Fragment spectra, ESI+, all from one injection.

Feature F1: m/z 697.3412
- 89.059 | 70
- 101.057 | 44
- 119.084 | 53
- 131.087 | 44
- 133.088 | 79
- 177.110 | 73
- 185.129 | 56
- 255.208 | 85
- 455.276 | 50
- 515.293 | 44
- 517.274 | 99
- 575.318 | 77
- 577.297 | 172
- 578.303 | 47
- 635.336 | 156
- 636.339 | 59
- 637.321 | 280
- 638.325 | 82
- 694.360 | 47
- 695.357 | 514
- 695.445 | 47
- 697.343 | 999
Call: Mass differences fit C6H12O6 to 517.274. Small ions: 119.084 C9H11+, 89.059 C4H9O2+. No formula scored well. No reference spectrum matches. Retention 6.0 min.

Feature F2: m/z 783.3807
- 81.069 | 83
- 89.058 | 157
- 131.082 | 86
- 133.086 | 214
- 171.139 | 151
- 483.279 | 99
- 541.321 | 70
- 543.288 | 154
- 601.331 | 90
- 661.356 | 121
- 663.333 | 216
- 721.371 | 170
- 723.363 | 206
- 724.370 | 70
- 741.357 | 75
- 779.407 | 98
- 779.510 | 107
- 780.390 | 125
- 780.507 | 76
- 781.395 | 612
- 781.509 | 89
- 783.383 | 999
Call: Small ions: 81.069 C6H9+. No formula scored well. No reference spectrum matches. Retention 6.0 min.

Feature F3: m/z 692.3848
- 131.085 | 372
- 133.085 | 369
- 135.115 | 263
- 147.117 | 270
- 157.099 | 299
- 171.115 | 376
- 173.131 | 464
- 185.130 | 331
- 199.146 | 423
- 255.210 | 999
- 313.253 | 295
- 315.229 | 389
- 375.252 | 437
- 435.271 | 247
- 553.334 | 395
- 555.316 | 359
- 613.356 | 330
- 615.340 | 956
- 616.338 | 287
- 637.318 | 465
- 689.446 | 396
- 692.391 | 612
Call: Small ions: 173.131 C13H17+, 135.115 C10H15+, 131.085 C10H11+. No formula scored well. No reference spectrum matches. Retention 6.1 min.

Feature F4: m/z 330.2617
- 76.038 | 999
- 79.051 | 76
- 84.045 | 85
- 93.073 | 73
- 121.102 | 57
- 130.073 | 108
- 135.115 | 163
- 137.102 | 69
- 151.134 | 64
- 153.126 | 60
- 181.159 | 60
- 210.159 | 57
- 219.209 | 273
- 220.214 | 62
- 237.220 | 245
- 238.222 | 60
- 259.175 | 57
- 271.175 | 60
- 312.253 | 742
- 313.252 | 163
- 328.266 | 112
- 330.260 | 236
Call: Tentatively 3-hydroxyhexadecanoyl glycine, CCCCCCCCCCCCCC(O)CC(=O)NCC(=O)O or a related isomer (C18H35NO4, [M+H]+). A better scan would help confirm this. Confidence 0.54. Retention 6.1 min.
Peak assignments: m/z 330.260 precursor; m/z 237.220 C16H29O+; m/z 219.209 C16H27+; m/z 153.126 C10H17O+; m/z 135.115 C10H15+; m/z 76.038 C2H6NO2+
Candidates for C18H35NO4 [M+H]+, with the chance of each: 3-hydroxyhexadecanoyl glycine, CCCCCCCCCCCCCC(O)CC(=O)NCC(=O)O 0.20; none of these 0.80

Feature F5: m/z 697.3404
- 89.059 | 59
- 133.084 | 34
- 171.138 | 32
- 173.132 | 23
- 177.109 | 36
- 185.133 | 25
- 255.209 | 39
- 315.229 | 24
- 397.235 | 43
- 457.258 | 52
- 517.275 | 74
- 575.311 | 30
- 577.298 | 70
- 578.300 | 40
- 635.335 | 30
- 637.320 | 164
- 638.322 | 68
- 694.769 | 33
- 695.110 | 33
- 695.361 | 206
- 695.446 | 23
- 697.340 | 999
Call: Ion formula probably C33H54NaO14+. A better scan would help confirm this. Confidence 0.76. Retention 6.1 min.
Peak assignments: m/z 697.340 precursor; m/z 637.320 C33H49O12+; m/z 635.335 C32H52NaO11+; m/z 575.311 C30H48NaO9+; m/z 517.275 C27H42NaO8+; m/z 457.258 C20H41O11+; m/z 255.209 C19H27+; m/z 133.084 C6H13O3+; m/z 89.059 C4H9O2+

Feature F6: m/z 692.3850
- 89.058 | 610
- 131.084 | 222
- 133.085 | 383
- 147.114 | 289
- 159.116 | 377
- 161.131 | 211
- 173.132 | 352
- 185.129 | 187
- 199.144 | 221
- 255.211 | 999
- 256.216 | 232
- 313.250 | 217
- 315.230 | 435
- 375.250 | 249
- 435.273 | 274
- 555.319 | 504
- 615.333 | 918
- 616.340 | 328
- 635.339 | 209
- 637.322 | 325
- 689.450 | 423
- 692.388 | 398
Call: Ion formula probably C33H58NO14+. A better scan would help confirm this. Confidence 0.77. Retention 6.1 min.
Peak assignments: m/z 637.322 C29H51NO14+•; m/z 616.340 C31H52O12+•; m/z 615.333 C31H51O12+; m/z 435.273 C25H39O6+; m/z 375.250 C23H35O4+; m/z 315.230 C21H31O2+; m/z 313.250 C22H33O+; m/z 173.132 C13H17+; m/z 161.131 C12H17+; m/z 159.116 C12H15+; m/z 133.085 C6H13O3+; m/z 131.084 C10H11+; m/z 89.058 C4H9O2+

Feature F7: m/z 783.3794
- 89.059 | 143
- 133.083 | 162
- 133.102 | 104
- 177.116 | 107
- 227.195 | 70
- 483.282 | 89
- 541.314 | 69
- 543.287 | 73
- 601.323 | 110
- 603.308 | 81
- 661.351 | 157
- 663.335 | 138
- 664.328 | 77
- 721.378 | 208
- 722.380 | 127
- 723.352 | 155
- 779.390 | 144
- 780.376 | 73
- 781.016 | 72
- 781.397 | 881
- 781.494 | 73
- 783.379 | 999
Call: Mass differences fit C2H4O2 to 723.352. Small ions: 89.059 C4H9O2+. Often a marker: 89.059 (polyethylene glycol unit); isomers are possible. No formula scored well. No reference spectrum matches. Retention 6.1 min.

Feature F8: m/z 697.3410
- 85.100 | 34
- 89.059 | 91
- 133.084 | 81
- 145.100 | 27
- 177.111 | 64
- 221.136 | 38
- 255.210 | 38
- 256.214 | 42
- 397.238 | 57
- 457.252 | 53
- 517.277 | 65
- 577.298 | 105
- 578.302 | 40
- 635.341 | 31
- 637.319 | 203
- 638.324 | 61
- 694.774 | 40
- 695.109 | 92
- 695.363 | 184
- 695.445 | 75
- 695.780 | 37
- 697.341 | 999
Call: Mass differences fit C2H4O2 to 637.319, C6H12O6 to 517.277. Small ions: 145.100 C11H13+, 89.059 C4H9O2+, 85.100 C6H13+. Often a marker: 89.059 (polyethylene glycol unit); isomers are possible. No formula scored well. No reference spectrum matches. Retention 6.1 min.

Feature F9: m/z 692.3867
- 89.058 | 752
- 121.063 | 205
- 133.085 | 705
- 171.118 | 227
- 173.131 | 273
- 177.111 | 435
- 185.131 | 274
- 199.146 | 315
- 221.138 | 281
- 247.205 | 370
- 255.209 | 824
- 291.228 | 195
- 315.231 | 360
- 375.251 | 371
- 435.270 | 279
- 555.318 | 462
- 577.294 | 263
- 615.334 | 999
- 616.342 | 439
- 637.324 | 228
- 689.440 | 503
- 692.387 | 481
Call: Ion formula probably C33H58NO14+. Confidence 0.65. Retention 6.1 min.
Peak assignments: m/z 692.387 precursor; m/z 637.324 C29H51NO14+•; m/z 616.342 C31H52O12+•; m/z 615.334 C31H51O12+; m/z 577.294 C31H45O10+; m/z 435.270 C25H39O6+; m/z 375.251 C23H35O4+; m/z 315.231 C21H31O2+; m/z 291.228 C19H31O2+; m/z 255.209 C19H27+; m/z 247.205 C17H27O+; m/z 221.138 C10H21O5+; m/z 199.146 C15H19+; m/z 185.131 C14H17+; m/z 173.131 C13H17+; m/z 133.085 C6H13O3+; m/z 121.063 C8H9O+; m/z 89.058 C4H9O2+

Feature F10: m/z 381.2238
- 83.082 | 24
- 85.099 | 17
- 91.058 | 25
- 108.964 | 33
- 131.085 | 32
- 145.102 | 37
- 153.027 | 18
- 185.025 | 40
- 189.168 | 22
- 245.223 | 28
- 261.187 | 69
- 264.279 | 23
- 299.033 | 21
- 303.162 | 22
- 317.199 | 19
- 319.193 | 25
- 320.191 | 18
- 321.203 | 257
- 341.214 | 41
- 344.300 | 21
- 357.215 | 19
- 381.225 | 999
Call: Mass differences fit C2H4O2 to 321.203. Small ions: 131.085 C10H11+. No formula scored well. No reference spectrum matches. Retention 6.1 min.

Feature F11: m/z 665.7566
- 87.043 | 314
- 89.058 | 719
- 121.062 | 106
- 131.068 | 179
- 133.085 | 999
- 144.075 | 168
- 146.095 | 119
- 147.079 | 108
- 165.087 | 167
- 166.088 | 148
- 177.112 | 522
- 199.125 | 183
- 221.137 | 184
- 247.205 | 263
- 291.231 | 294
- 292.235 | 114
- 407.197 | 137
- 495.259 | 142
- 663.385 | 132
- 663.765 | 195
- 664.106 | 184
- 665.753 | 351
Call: Small ions: 146.095 C10H12N+, 87.043 C4H7O2+. No formula scored well. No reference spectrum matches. Retention 6.1 min.

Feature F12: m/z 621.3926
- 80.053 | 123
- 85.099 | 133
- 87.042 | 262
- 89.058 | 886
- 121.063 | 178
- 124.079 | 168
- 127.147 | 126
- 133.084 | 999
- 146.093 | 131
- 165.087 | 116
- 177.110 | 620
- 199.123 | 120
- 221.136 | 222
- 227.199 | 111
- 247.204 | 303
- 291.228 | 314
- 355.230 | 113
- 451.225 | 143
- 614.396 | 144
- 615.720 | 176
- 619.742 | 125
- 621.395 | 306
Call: Small ions: 127.147 C9H19+, 89.058 C4H9O2+, 85.099 C6H13+. Often a marker: 89.058 (polyethylene glycol unit); isomers are possible. No formula scored well. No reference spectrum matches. Retention 6.1 min.

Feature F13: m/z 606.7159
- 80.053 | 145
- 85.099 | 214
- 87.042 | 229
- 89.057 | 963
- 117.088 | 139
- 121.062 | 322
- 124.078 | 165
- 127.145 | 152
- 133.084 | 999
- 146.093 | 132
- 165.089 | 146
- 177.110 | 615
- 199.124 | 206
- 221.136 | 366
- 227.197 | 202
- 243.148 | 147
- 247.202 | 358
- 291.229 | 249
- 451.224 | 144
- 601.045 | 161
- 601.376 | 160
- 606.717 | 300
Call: Small ions: 85.099 C6H13+. No formula scored well. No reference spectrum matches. Retention 6.1 min.

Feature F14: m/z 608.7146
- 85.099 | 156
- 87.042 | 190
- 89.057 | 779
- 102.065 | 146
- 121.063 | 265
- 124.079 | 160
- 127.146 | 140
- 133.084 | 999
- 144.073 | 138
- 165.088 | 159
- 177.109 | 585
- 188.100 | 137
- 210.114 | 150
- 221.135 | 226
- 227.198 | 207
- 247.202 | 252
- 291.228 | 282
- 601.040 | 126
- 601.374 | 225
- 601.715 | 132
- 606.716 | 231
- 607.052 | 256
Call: Small ions: 127.146 C9H19+. No formula scored well. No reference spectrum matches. Retention 6.1 min.

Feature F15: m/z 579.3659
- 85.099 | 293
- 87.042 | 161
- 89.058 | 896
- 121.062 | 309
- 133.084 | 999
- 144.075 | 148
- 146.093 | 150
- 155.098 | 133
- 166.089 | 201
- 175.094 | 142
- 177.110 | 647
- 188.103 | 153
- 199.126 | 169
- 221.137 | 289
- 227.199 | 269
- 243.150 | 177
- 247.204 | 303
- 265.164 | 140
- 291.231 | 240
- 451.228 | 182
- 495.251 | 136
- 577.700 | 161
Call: Small ions: 144.075 C5H10N3O2+. No formula scored well. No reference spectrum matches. Retention 6.2 min.

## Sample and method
Organism: Homo sapiens
Acquired on: maXis impact HD
Extract: 90% ethanol-water
Method: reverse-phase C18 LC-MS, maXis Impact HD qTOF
Material: stool (fecal swab)
Study: American Gut Phase 1 - Metabolomics
